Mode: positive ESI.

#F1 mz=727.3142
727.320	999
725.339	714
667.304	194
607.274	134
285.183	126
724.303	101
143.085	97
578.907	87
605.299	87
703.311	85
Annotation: Ion formula probably C33H52NaO16+. A better scan would help confirm this. Elutes at 333 s.

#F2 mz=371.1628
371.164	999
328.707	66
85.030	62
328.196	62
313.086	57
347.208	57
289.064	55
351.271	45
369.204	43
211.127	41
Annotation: Ion formula probably C25H23O3+. Possibly formed in the source. Elutes at 337 s.

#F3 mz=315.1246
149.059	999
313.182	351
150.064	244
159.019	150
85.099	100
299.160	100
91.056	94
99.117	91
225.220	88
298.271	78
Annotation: Ion formula probably C18H19O5+. A better scan would help confirm this. Elutes at 332 s.

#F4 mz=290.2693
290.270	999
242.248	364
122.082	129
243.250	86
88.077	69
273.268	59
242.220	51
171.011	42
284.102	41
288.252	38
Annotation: Composition C16H36NO3+; not identified further. A better scan would help confirm this. Confidence 0.95. Elutes at 321 s.
Candidates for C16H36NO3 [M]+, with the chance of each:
  dodecyl-hydroxy-bis(2-hydroxyethyl)azanium, CCCCCCCCCCCC[N+](O)(CCO)CCO (0.30)
  none of these (0.70)
Fragment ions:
  290.270 = C16H36NO3+ precursor
  242.248 = C15H32NO+
  122.082 = C4H12NO3+
  88.077 = C4H10NO+

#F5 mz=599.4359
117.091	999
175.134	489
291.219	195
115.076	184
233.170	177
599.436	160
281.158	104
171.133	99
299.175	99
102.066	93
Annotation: [M+H]+ of C30H62O11; best candidate, uncertain: PPG (10), CC(O)COC(C)COC(C)COC(C)COC(C)COC(C)COC(C)COC(C)COC(C)COC(C)CO. Class: Organooxygen compounds. Confidence 0.52. Elutes at 307 s.
Candidates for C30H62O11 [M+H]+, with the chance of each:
  PPG (10), CC(O)COC(C)COC(C)COC(C)COC(C)COC(C)COC(C)COC(C)COC(C)COC(C)CO (0.52)
  CC(O)COC(C)COC(C)COC(C)COC(C)COCC(C)OCC(C)OCC(C)OCC(C)OCC(C)O (0.16)
  none of these (0.32)
Fragment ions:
  599.436 = C30H63O11+ precursor
  281.158 = C12H25O7+
  117.091 = C6H13O2+
  115.076 = C6H11O2+

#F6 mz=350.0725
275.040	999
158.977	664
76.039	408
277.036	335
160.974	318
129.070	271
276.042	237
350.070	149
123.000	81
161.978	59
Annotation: Losses from the precursor: C2H5NO2 to 275.040. Small ions: 129.070 C10H9+, 76.039 C2H6NO2+. Elutes at 303 s.

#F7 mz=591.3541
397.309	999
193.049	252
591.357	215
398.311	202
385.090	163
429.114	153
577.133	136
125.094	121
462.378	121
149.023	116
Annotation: Ion formula probably C33H51O9+. Confidence 0.77. Elutes at 311 s.
Fragment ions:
  397.309 = C27H41O2+
  193.049 = C10H9O4+
  149.023 = C8H5O3+

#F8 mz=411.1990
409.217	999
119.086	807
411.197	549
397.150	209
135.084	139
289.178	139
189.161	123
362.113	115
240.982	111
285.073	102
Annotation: Ion formula probably C19H32NaO8+. A better scan would help confirm this. Some main peaks are unassigned, so the spectrum may be mixed. Elutes at 318 s.

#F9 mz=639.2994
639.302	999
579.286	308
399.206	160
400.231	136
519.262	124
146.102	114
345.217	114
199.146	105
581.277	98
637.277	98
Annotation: Ion formula probably C30H48NaO13+. A better scan would help confirm this. Elutes at 328 s.

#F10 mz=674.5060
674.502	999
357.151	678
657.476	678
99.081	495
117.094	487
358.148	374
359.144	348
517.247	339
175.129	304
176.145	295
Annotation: Ion formula probably C33H72NO12+. A better scan would help confirm this. Elutes at 324 s.

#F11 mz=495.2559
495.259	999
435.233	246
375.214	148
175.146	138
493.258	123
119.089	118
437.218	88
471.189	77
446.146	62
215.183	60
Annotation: Ion formula probably C24H40NaO9+. A better scan would help confirm this. Elutes at 329 s.

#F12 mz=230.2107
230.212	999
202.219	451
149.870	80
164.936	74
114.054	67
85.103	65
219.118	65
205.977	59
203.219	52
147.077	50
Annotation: Composition C13H28NO2+; not identified further. A better scan would help confirm this. Elutes at 317 s.

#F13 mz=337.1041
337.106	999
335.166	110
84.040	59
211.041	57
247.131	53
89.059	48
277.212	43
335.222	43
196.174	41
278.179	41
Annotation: Ion formula probably C18H18NaO5+. A better scan would help confirm this. Elutes at 330 s.

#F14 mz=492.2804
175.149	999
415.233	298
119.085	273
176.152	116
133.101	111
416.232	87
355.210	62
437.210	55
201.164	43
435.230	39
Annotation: C23H42NO10+; most likely C23H38O10 as [M+NH4]+. No structure assigned. Confidence 0.82. Elutes at 333 s.
Candidates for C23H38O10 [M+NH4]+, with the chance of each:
  (4,6,7,9-tetraacetyloxy-5-propyldecan-2-yl) acetate, CCCC(C(CC(C)OC(C)=O)OC(C)=O)C(OC(C)=O)C(CC(C)OC(C)=O)OC(C)=O (0.09)
  CCCC(CC(CC(CC(CC(C)OC(C)=O)OC(C)=O)OC(C)=O)OC(C)=O)OC(C)=O (in silico) (0.05)
  none of these (0.86)
Fragment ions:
  415.233 = C21H35O8+
  355.210 = C19H31O6+
  201.164 = C15H21+
  175.149 = C13H19+
  119.085 = C9H11+

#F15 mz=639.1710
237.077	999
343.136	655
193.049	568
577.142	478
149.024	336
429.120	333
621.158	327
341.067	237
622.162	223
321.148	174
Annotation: C32H31O14+; most likely C32H30O14 as [M+H]+. No structure assigned. Confidence 0.73. Elutes at 311 s.
Candidates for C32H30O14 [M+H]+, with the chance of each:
  O=C(OCCO)c1ccc(C(=O)OCCOC(=O)c2ccc(C(=O)OCCOC(=O)c3ccc(C(=O)OCCO)cc3)cc2)cc1 (0.38)
  O=C(OCCO)c1cccc(C(=O)OCCOC(=O)c2ccc(C(=O)OCCOC(=O)c3cccc(C(=O)OCCO)c3)cc2)c1 (0.09)
  none of these (0.53)
Fragment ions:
  621.158 = C32H29O13+
  429.120 = C22H21O9+
  341.067 = C18H13O7+
  321.148 = C21H21O3+
  237.077 = C12H13O5+
  193.049 = C10H9O4+
  149.024 = C8H5O3+

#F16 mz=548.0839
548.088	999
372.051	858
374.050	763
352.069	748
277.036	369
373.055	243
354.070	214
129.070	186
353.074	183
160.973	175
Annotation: Tentatively Sertraline carbamoyl glucuronide, CN(C(=O)OC1OC(C(=O)O)C(O)C(O)C1O)C1CCC(c2ccc(Cl)c(Cl)c2)c2ccccc21 or a related isomer (C24H25Cl2NO8, [M+Na]+). Class: Organooxygen compounds. This ion alone may not settle the call. Confidence 0.55. Elutes at 302 s.
Fragment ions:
  548.088 = C24H25Cl2NNaO8+ precursor
  372.051 = C18H17Cl2NNaO2+
  129.070 = C10H9+

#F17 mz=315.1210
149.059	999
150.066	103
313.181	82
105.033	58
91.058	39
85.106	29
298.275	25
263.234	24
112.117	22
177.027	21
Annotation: Ion formula probably C18H19O5+. A better scan would help confirm this. Confidence 0.73. Elutes at 331 s.
Candidates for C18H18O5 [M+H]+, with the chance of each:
  Diethylene glycol dibenzoate, O=C(OCCOCCOC(=O)c1ccccc1)c1ccccc1 (0.24)
  none of these (0.76)
Fragment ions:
  149.059 = C9H9O2+
  105.033 = C7H5O+

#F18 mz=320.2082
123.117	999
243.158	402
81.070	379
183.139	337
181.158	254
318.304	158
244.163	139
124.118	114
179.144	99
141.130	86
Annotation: Ion formula probably C15H30NO6+. This ion alone may not settle the call. Confidence 0.64. Elutes at 309 s.
Fragment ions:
  183.139 = C11H19O2+
  181.158 = C12H21O+
  179.144 = C12H19O+
  123.117 = C9H15+
  81.070 = C6H9+

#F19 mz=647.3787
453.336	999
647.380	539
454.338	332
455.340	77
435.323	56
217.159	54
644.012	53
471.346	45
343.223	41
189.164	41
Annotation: [M+H]+ of C36H54O10; probably CC1(C(=O)O)CCC2(C)CCC3(C)C(=CC(=O)C4C5(C)CCC(OC6OC(C(=O)O)C(O)C(O)C6O)C(C)(C)C5CCC43C)C2C1 or a near isomer. Confidence 0.83. Elutes at 312 s.
Candidates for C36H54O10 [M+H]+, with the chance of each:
  CC1(C(=O)O)CCC2(C)CCC3(C)C(=CC(=O)C4C5(C)CCC(OC6OC(C(=O)O)C(O)C(O)C6O)C(C)(C)C5CCC43C)C2C1 (0.45)
  CC1(C(=O)O)CCC2(C)CCC3(C)C(=CC(=O)C4C5(C)CCC(OC(=O)C(O)C(O)C(O)C(O)C=O)C(C)(C)C5CCC43C)C2C1 (0.09)
  none of these (0.46)
Fragment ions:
  647.380 = C36H55O10+ precursor
  471.346 = C30H47O4+
  453.336 = C30H45O3+
  435.323 = C30H43O2+
  217.159 = C15H21O+
  189.164 = C14H21+

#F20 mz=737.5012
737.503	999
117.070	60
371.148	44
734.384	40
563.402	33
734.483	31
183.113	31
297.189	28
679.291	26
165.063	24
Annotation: Composition C36H74NaO13+; not identified further. This ion alone may not settle the call. Elutes at 338 s.

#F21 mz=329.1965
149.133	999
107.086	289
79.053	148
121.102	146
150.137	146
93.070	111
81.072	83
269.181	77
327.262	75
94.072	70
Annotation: C17H29O6+; most likely C17H28O6 as [M+H]+. No structure assigned. A better scan would help confirm this. Confidence 0.78. Elutes at 321 s.
Fragment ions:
  149.133 = C11H17+
  121.102 = C9H13+
  107.086 = C8H11+
  93.070 = C7H9+

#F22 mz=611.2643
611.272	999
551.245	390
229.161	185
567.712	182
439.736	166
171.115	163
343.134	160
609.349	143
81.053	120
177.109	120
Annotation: Losses from the precursor: C2H4O2 to 551.245. Elutes at 309 s.

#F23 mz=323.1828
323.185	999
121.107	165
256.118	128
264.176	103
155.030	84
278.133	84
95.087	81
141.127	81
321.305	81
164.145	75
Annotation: Ion formula probably C16H28NaO5+. A better scan would help confirm this. Elutes at 319 s.

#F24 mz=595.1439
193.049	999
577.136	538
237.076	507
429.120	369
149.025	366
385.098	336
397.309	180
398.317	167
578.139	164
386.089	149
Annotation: [M+H]+ of C30H26O13; best candidate, uncertain: O=C(O)c1ccc(C(=O)OCCOC(=O)c2ccc(C(=O)OCCOC(=O)c3ccc(C(=O)OCCO)cc3)cc2)cc1. Confidence 0.57. Elutes at 311 s.
Candidates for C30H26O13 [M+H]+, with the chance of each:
  O=C(O)c1ccc(C(=O)OCCOC(=O)c2ccc(C(=O)OCCOC(=O)c3ccc(C(=O)OCCO)cc3)cc2)cc1 (0.57)
  none of these (0.43)
Fragment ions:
  577.136 = C30H25O12+
  429.120 = C22H21O9+
  237.076 = C12H13O5+
  193.049 = C10H9O4+

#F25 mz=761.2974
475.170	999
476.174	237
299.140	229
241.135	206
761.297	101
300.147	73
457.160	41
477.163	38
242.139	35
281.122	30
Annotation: Tentatively C=CC1=C(C)C(=Cc2[nH]c(Cc3[nH]c(C=C4NC(=O)C(C)=C4C=C)c(C)c3CCC(=O)O)c(CCC(=O)OC3C(O)OC(C(=O)O)C(O)C3O)c2C)NC1=O or a related isomer (C39H44N4O12, [M+H]+). Class: Tetrapyrroles and derivatives. Confidence 0.52. Elutes at 304 s.
Candidates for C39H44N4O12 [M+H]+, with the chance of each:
  Bilirubin glucuronide, C=CC1=C(C)C(=Cc2[nH]c(Cc3[nH]c(C=C4NC(=O)C(C)=C4C=C)c(C)c3CCC(=O)O)c(CCC(=O)OC3OC(C(=O)O)C(O)C(O)C3O)c2C)NC1=O (0.22)
  mono(glucosyluronic acid)bilirubin, C=CC1=C(C)C(=Cc2[nH]c(Cc3[nH]c(C=C4NC(=O)C(C)=C4C=C)c(C)c3CCC(=O)OC3OC(C(=O)O)C(O)C(O)C3O)c(CCC(=O)O)c2C)NC1=O (0.13)
  C=CC1=C(C)C(=Cc2[nH]c(Cc3[nH]c(C=C4NC(=O)C(C)=C4C=C)c(C)c3CCC(=O)O)c(CCC(=O)OC3C(O)OC(C(=O)O)C(O)C3O)c2C)NC1=O (0.12)
  C=CC1=C(C)C(=Cc2[nH]c(Cc3[nH]c(C=C4NC(=O)C(C)=C4C=C)c(C)c3CCC(=O)OC3C(O)C(O)OC(C(=O)O)C3O)c(CCC(=O)O)c2C)NC1=O (0.04)
  C=CC1=C(C)C(=Cc2[nH]c(Cc3[nH]c(C=C4NC(=O)C(C)=C4C=C)c(C)c3CCC(=O)O)c(CCC(=O)OC3C(O)C(O)OC(C(=O)O)C3O)c2C)NC1=O (0.03)
  none of these (0.46)
Fragment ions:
  761.297 = C39H45N4O12+ precursor
  457.160 = C23H25N2O8+
  299.140 = C17H19N2O3+
  241.135 = C15H17N2O+

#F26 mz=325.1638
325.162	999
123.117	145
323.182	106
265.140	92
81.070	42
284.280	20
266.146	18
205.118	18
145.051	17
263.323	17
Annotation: Ion formula probably C15H26NaO6+. A better scan would help confirm this. Confidence 0.77. Elutes at 309 s.
Fragment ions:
  325.162 = C15H26NaO6+ precursor
  265.140 = C13H22NaO4+
  145.051 = C6H9O4+
  123.117 = C9H15+
  81.070 = C6H9+

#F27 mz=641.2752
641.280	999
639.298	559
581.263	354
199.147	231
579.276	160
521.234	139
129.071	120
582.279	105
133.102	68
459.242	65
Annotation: Ion formula probably C29H46NaO14+. A better scan would help confirm this. Confidence 0.56. Elutes at 324 s.
Fragment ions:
  641.280 = C29H46NaO14+ precursor
  581.263 = C29H41O12+
  579.276 = C28H44NaO11+
  521.234 = C25H38NaO10+
  459.242 = C19H39O12+

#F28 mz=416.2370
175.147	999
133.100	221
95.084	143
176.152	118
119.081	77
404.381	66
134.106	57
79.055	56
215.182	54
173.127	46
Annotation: Ion formula probably C23H34N3O2S+. Elutes at 333 s.

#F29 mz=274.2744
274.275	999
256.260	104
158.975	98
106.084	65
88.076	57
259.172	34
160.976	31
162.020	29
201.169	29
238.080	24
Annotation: Composition C16H36NO2+; not identified further. Elutes at 301 s.

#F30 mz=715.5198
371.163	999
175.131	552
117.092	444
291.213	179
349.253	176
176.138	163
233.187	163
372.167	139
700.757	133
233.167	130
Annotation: Composition C36H75O13+; not identified further. A better scan would help confirm this. Elutes at 339 s.

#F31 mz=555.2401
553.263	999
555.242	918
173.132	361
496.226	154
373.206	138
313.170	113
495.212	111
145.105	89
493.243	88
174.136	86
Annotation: Ion formula probably C25H40NaO12+. A better scan would help confirm this. Elutes at 313 s.

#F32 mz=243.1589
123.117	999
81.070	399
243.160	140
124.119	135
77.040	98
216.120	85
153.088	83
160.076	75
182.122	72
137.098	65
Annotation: C13H23O4+; most likely C13H22O4 as [M+H]+. No structure assigned. A better scan would help confirm this. Confidence 0.88. Elutes at 308 s.
Fragment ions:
  243.160 = C13H23O4+ precursor
  123.117 = C9H15+
  81.070 = C6H9+

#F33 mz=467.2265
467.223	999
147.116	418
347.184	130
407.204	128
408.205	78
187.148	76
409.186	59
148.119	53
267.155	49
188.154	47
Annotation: Ion formula probably C22H36NaO9+. A better scan would help confirm this. Confidence 0.80. Elutes at 302 s.
Fragment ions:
  407.204 = C20H32NaO7+
  267.155 = C13H24NaO4+
  187.148 = C14H19+
  147.116 = C11H15+

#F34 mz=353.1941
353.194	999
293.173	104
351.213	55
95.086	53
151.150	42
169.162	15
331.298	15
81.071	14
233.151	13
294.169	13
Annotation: Composition C17H30NaO6+; not identified further. A better scan would help confirm this. Confidence 0.92. Elutes at 341 s.
Fragment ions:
  353.194 = C17H30NaO6+ precursor
  293.173 = C15H26NaO4+
  233.151 = C13H22NaO2+
  95.086 = C7H11+

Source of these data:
Source: Homo sapiens
MS platform: maXis impact HD
This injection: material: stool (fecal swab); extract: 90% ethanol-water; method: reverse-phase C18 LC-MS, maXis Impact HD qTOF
Title: American Gut Phase 1 - Metabolomics
Keywords: human, stool, fecal, metabolome
Accession: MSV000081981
